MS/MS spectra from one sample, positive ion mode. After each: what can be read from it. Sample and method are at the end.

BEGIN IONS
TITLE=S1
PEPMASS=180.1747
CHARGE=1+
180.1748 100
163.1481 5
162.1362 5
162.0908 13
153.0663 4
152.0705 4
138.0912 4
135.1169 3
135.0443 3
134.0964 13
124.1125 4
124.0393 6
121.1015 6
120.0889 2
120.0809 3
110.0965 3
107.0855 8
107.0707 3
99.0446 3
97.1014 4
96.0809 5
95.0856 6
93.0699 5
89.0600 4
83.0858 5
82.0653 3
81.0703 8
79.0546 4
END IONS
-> Composition C12H22N+; not identified further. Possibly formed in the source. It comes off at 451 s.

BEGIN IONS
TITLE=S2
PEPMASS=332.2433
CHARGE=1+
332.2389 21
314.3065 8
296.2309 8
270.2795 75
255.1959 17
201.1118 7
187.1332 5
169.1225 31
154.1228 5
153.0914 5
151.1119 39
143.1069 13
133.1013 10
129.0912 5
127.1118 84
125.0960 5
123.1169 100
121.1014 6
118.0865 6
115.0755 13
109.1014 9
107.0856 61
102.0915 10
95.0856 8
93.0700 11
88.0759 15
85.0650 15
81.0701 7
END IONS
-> Best ion formula, uncertain: C17H34NO5+. Another ion of the same compound would help confirm this. It comes off at 551 s.
Fragment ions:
m/z 255.1959 C15H27O3+
m/z 201.1118 C10H17O4+
m/z 187.1332 C10H19O3+
m/z 169.1225 C10H17O2+
m/z 154.1228 C9H16NO+
m/z 153.0914 C9H13O2+
m/z 151.1119 C10H15O+
m/z 143.1069 C8H15O2+
m/z 133.1013 C10H13+
m/z 129.0912 C7H13O2+
m/z 127.1118 C8H15O+
m/z 125.0960 C8H13O+
m/z 123.1169 C9H15+
m/z 121.1014 C9H13+
m/z 118.0865 C5H12NO2+
m/z 115.0755 C6H11O2+
m/z 109.1014 C8H13+
m/z 107.0856 C8H11+
m/z 102.0915 C5H12NO+
m/z 95.0856 C7H11+
m/z 93.0700 C7H9+
m/z 88.0759 C4H10NO+
m/z 85.0650 C5H9O+
m/z 81.0701 C6H9+

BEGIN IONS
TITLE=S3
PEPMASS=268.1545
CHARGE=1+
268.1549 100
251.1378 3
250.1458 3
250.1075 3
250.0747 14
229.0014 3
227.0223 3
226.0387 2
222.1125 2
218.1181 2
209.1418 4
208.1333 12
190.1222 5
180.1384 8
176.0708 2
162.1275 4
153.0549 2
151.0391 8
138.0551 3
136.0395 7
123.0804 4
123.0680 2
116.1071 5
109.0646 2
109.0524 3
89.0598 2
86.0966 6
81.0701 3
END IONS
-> Composition C14H22NO4+; not identified further. It comes off at 223 s.
Fragment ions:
m/z 268.1549 precursor
m/z 222.1125 C12H16NO3+
m/z 218.1181 C13H16NO2+
m/z 209.1418 C12H19NO2+•
m/z 208.1333 C12H18NO2+
m/z 190.1222 C12H16NO+
m/z 180.1384 C11H18NO+
m/z 162.1275 C11H16N+
m/z 153.0549 C8H9O3+
m/z 151.0391 C8H7O3+
m/z 138.0551 C7H8NO2+
m/z 136.0395 C7H6NO2+
m/z 123.0804 C8H11O+
m/z 123.0680 C7H9NO+•
m/z 116.1071 C6H14NO+
m/z 109.0646 C7H9O+
m/z 109.0524 C6H7NO+•
m/z 86.0966 C5H12N+
m/z 81.0701 C6H9+

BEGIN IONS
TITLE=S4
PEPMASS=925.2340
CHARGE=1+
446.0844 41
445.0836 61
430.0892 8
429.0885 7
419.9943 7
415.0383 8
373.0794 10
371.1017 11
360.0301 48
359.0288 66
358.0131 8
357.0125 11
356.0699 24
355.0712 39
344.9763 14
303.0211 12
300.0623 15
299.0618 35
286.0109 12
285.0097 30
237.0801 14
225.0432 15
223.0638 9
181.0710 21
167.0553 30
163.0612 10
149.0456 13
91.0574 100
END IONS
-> By mass alone: 163.0612 C7H7N4O+, 149.0456 C6H5N4O+. Formula: undetermined. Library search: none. It comes off at 772 s.

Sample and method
Source given for the study: environmental samples
Acquired on: Q Exactive
Study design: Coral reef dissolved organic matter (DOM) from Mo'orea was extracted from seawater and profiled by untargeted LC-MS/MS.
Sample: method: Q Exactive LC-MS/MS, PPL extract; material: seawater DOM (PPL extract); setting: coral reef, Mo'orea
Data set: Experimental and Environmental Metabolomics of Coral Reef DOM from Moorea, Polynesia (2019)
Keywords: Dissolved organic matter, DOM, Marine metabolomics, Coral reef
